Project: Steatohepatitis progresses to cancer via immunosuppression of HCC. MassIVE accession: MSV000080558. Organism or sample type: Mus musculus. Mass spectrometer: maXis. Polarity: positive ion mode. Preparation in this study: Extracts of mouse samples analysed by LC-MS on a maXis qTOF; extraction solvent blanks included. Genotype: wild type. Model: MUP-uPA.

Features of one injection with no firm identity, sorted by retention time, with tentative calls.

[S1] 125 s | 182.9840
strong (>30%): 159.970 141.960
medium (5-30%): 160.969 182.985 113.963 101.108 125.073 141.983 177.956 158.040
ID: Likely inorganic or metal-containing ion. Estimated probability 0.80.

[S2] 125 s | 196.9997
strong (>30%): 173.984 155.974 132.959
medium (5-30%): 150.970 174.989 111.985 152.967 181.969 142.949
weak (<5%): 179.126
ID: Likely inorganic or metal-containing ion. Estimated probability 0.80.

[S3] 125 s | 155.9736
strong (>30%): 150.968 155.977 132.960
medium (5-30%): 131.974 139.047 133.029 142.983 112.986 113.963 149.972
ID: Likely inorganic or metal-containing ion. Estimated probability 0.80.

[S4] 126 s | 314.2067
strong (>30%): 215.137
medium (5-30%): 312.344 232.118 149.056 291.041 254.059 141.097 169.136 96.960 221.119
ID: Not annotated.

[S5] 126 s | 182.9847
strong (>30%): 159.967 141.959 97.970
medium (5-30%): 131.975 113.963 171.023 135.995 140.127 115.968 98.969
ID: Likely inorganic or metal-containing ion. Estimated probability 0.80.

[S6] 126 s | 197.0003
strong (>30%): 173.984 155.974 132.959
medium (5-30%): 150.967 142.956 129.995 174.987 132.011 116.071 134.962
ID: Likely inorganic or metal-containing ion. Estimated probability 0.80.

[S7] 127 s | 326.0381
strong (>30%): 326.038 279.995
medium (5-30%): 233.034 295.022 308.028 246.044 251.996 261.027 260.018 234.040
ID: Likely Urothion, CSc1c(C(O)CO)sc2nc3nc(N)[nH]c(=O)c3nc12 (C11H11N5O3S2, [M+H]+).

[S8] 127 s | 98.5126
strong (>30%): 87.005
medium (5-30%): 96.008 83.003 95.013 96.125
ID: No confident match or formula.

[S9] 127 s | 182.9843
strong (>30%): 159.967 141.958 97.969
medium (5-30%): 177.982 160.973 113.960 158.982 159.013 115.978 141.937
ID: Likely inorganic or metal-containing ion. Estimated probability 0.80.

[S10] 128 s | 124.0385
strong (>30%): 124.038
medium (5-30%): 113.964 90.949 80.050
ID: Best ion formula, uncertain: C6H6NO2+.

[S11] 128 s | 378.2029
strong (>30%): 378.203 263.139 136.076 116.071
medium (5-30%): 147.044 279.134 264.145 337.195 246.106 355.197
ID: Tentatively Val-Tyr-Pro, CC(C)C(N)C(=O)NC(Cc1ccc(O)cc1)C(=O)N1CCCC1C(=O)O or a related isomer (C19H27N3O5, [M+H]+). Estimated probability 0.52.
Fragment ions: 378.203 C19H28N3O5+ (precursor) | 279.134 C14H19N2O4+ (loss of C5H9NO) | 263.139 C14H19N2O3+ | 246.106 C9H16N3O5+ | 147.044 C9H7O2+ | 136.076 C8H10NO+ | 116.071 C5H10NO2+
Ranked candidates for C19H27N3O5 [M+H]+: Val-Tyr-Pro, CC(C)C(N)C(=O)NC(Cc1ccc(O)cc1)C(=O)N1CCCC1C(=O)O: 0.13 | NCCCCC(=O)NC(Cc1ccc(O)cc1)C(=O)N1CCCC1C(=O)O (in silico): 0.11 | Tyr-Val-Pro, CC(C)C(NC(=O)C(N)Cc1ccc(O)cc1)C(=O)N1CCCC1C(=O)O: 0.07 | none of these: 0.69

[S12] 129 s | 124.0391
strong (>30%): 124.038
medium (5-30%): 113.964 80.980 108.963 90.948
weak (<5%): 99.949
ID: Best ion formula, uncertain: C6H6NO2+.

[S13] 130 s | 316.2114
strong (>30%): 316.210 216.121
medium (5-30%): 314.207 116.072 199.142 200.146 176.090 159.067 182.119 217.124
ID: Ion C16H30NO5+, likely [M+H]+ of C16H29NO5; structure open. Estimated probability 0.75.
Fragment ions: 316.210 C16H30NO5+ (precursor) | 216.121 C10H18NO4+ | 182.119 C10H16NO2+ | 176.090 C7H14NO4+ | 116.072 C5H10NO2+
Ranked candidates for C16H29NO5 [M+H]+: COC(=O)CCC(=O)OCCN1C(C)(C)CC(O)CC1(C)C: 0.43 | C=C(CC(=O)OC)OOCCN1C(C)(C)CC(O)CC1(C)C: 0.09 | COC(=O)CCC(=O)OCCN1C(C)(C)CCC(O)C1(C)C: 0.03 | none of these: 0.45

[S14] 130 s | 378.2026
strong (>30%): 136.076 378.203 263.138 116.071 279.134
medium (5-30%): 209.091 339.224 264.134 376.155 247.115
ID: Best ion formula, uncertain: C19H28N3O5+. A better scan would help confirm this. Estimated probability 0.71.
Fragment ions: 378.203 C19H28N3O5+ (precursor) | 279.134 C14H19N2O4+ (loss of C5H9NO) | 264.134 C13H18N3O3+ | 263.138 C14H19N2O3+ | 209.091 C10H13N2O3+ | 136.076 C8H10NO+ | 116.071 C5H10NO2+
Ranked candidates for C19H27N3O5 [M+H]+: Val-Tyr-Pro, CC(C)C(N)C(=O)NC(Cc1ccc(O)cc1)C(=O)N1CCCC1C(=O)O: 0.24 | Tyr-Val-Pro, CC(C)C(NC(=O)C(N)Cc1ccc(O)cc1)C(=O)N1CCCC1C(=O)O: 0.03 | none of these: 0.73

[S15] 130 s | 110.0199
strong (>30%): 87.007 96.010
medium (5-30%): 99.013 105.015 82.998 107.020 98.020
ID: Probably not a sample metabolite as such: magnesium adduct ion, MgC2H7O2Na+. A better scan would help confirm this. Estimated probability 0.80.

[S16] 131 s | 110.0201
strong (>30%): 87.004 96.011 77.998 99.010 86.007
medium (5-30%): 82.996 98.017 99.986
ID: Probably not a sample metabolite as such: magnesium adduct ion, MgC2H7O2Na+. A better scan would help confirm this. Estimated probability 0.80.

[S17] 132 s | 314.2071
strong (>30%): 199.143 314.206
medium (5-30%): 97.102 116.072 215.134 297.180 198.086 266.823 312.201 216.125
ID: Best ion formula, uncertain: C15H28N3O4+. Estimated probability 0.57.
Fragment ions: 297.180 C15H25N2O4+ (loss of NH3) | 216.125 C10H18NO4+ (loss of C5H10N2) | 199.143 C10H19N2O2+ | 198.086 C8H12N3O3+ | 116.072 C5H10NO2+ | 97.102 C7H13+

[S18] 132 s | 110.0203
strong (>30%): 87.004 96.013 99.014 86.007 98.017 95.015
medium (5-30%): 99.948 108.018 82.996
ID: Probably not a sample metabolite as such: magnesium adduct ion, MgC2H7O2Na+. A better scan would help confirm this. Estimated probability 0.80.

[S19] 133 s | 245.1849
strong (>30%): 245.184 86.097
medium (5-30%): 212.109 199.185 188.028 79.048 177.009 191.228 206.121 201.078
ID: Best ion formula, uncertain: C12H25N2O3+. Class: Carboxylic acids and derivatives. Estimated probability 0.66.
Fragment ions: 245.184 C12H25N2O3+ (precursor) | 86.097 C5H12N+
Ranked candidates for C12H24N2O3 [M+H]+: H-Leu-Ile-OH, CCC(C)C(NC(=O)C(N)CC(C)C)C(=O)O: 0.05 | Leucylleucine, CC(C)CC(N)C(=O)NC(CC(C)C)C(=O)O: 0.05 | none of these: 0.90

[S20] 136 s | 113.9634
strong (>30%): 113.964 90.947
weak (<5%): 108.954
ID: Probably not a sample metabolite as such: iron adduct ion, FeC2H4NO+. A better scan would help confirm this. Estimated probability 0.94.

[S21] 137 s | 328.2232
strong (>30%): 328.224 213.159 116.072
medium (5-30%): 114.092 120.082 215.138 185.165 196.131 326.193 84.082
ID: Best ion formula, uncertain: C16H30N3O4+. Estimated probability 0.80.
Fragment ions: 328.224 C16H30N3O4+ (precursor) | 215.138 C10H19N2O3+ | 213.159 C11H21N2O2+ | 196.131 C11H18NO2+ | 185.165 C10H21N2O+ | 120.082 C8H10N+ | 116.072 C5H10NO2+ | 114.092 C6H12NO+ | 84.082 C5H10N+
Ranked candidates for C16H29N3O4 [M+H]+: Ile-Val-Pro, CCC(C)C(N)C(=O)NC(C(=O)N1CCCC1C(=O)O)C(C)C: 0.19 | Leu-Val-Pro, CC(C)CC(N)C(=O)NC(C(=O)N1CCCC1C(=O)O)C(C)C: 0.11 | Val-Leu-Pro, CC(C)CC(NC(=O)C(N)C(C)C)C(=O)N1CCCC1C(=O)O: 0.05 | CCCCC(=O)NC(CCCCN)C(=O)N1CCCC1C(=O)O (in silico): 0.03 | none of these: 0.62

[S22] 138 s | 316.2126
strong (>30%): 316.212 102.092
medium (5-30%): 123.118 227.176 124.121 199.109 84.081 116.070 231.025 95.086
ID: Composition C16H30NO5+; not identified further. A better scan would help confirm this.

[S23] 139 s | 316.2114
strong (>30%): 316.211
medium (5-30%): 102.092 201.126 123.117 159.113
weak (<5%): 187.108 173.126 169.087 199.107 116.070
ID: Ion C16H30NO5+, likely [M+H]+ of C16H29NO5; structure open. A better scan would help confirm this. Estimated probability 0.85.
Fragment ions: 316.211 C16H30NO5+ (precursor) | 201.126 C14H17O+ | 169.087 C9H13O3+ | 123.117 C9H15+ | 116.070 C5H10NO2+ | 102.092 C5H12NO+
Ranked candidates for C16H29NO5 [M+H]+: COC(=O)CCC(=O)OCCN1C(C)(C)CC(O)CC1(C)C: 0.09 | CC1(C)CC(OC(=O)CCCC(=O)O)CC(C)(C)N1CCO (in silico): 0.03 | none of these: 0.88

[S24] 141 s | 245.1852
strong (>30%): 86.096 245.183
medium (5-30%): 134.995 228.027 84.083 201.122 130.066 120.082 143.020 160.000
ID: Ion C12H25N2O3+, likely [M+H]+ of C12H24N2O3; structure open. Class: Carboxylic acids and derivatives. Estimated probability 0.88.
Fragment ions: 245.183 C12H25N2O3+ (precursor) | 201.122 C9H17N2O3+ (loss of C3H8) | 130.066 C9H8N+ | 120.082 C8H10N+ | 86.096 C5H12N+
Ranked candidates for C12H24N2O3 [M+H]+: Leucylleucine, CC(C)CC(N)C(=O)NC(CC(C)C)C(=O)O: 0.08 | H-Leu-Ile-OH, CCC(C)C(NC(=O)C(N)CC(C)C)C(=O)O: 0.05 | none of these: 0.87

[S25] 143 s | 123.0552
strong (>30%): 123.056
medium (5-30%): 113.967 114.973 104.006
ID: Best ion formula, uncertain: C6H7N2O+.

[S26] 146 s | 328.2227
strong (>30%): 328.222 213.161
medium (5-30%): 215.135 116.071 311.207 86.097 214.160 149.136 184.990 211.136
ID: Best ion formula, uncertain: C16H30N3O4+. Estimated probability 0.57.
Fragment ions: 328.222 C16H30N3O4+ (precursor) | 214.160 C15H20N+ | 213.161 C11H21N2O2+ | 116.071 C5H10NO2+ | 86.097 C5H12N+
Ranked candidates for C16H29N3O4 [M+H]+: Leu-Val-Pro, CC(C)CC(N)C(=O)NC(C(=O)N1CCCC1C(=O)O)C(C)C: 0.15 | Ile-Val-Pro, CCC(C)C(N)C(=O)NC(C(=O)N1CCCC1C(=O)O)C(C)C: 0.11 | Val-Leu-Pro, CC(C)CC(NC(=O)C(N)C(C)C)C(=O)N1CCCC1C(=O)O: 0.06 | none of these: 0.68

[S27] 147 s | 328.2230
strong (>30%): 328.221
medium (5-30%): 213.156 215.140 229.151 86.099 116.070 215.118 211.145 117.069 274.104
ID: Composition C16H30N3O4+; not identified further. A better scan would help confirm this.

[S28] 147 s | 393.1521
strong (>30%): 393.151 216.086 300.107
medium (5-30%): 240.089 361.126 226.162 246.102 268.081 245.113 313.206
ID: Tentatively COC(=O)NC(C(=O)OC)C(O)Cc1c(C)nc2n(C)c3nc[nH]c3c(=O)n12 (C16H20N6O6, [M+H]+). A better scan would help confirm this. Estimated probability 0.61.
Fragment ions: 393.151 C16H21N6O6+ (precursor) | 361.126 C15H17N6O5+ (loss of CH4O) | 300.107 C14H14N5O3+ (loss of C2H7NO3)
Ranked candidates for C16H20N6O6 [M+H]+: COC(=O)NC(C(=O)OC)C(O)Cc1c(C)nc2n(C)c3nc[nH]c3c(=O)n12: 0.61 | none of these: 0.39

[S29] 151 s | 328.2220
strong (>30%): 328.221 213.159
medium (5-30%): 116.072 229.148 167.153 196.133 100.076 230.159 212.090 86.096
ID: Composition C16H30N3O4+; not identified further. A better scan would help confirm this. Estimated probability 0.92.
Fragment ions: 328.221 C16H30N3O4+ (precursor) | 213.159 C11H21N2O2+ | 212.090 C10H14NO4+ | 196.133 C11H18NO2+ | 167.153 C10H19N2+ | 116.072 C5H10NO2+ | 100.076 C5H10NO+ | 86.096 C5H12N+
Ranked candidates for C16H29N3O4 [M+H]+: Val-Ile-Pro, CCC(C)C(NC(=O)C(N)C(C)C)C(=O)N1CCCC1C(=O)O: 0.13 | Val-Leu-Pro, CC(C)CC(NC(=O)C(N)C(C)C)C(=O)N1CCCC1C(=O)O: 0.09 | Leu-Val-Pro, CC(C)CC(N)C(=O)NC(C(=O)N1CCCC1C(=O)O)C(C)C: 0.08 | Ile-Val-Pro, CCC(C)C(N)C(=O)NC(C(=O)N1CCCC1C(=O)O)C(C)C: 0.07 | none of these: 0.63

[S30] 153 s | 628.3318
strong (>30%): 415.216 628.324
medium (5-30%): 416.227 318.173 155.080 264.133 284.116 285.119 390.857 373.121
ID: Ion C27H46N7O10+, likely [M+H]+ of C27H45N7O10; structure open. A better scan would help confirm this. Estimated probability 0.92.
Fragment ions: 628.324 C27H46N7O10+ (precursor) | 373.121 C15H21N2O9+ | 264.133 C13H18N3O3+

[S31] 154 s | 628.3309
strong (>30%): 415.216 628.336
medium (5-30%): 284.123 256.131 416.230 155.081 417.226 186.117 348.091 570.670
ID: Ion C27H46N7O10+, likely [M+H]+ of C27H45N7O10; structure open. A better scan would help confirm this. Estimated probability 0.92.
Fragment ions: 628.336 C27H46N7O10+ (precursor) | 155.081 C7H11N2O2+

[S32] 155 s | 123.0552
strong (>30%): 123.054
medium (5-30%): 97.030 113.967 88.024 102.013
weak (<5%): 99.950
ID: Best ion formula, uncertain: C6H7N2O+.

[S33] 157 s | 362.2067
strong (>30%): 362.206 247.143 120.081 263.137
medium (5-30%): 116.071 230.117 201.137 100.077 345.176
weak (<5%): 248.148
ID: Tentatively Val-Phe-Pro, CC(C)C(N)C(=O)NC(Cc1ccccc1)C(=O)N1CCCC1C(=O)O or a related isomer (C19H27N3O4, [M+H]+). Class: Carboxylic acids and derivatives. Estimated probability 0.51.
Fragment ions: 362.206 C19H28N3O4+ (precursor) | 263.137 C14H19N2O3+ (loss of C5H9NO) | 247.143 C14H19N2O2+ | 230.117 C14H16NO2+ | 201.137 C13H17N2+ | 120.081 C8H10N+ | 116.071 C5H10NO2+

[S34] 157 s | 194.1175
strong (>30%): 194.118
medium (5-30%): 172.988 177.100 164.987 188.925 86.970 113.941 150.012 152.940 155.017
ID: Best ion formula, uncertain: C11H16NO2+. A better scan would help confirm this.
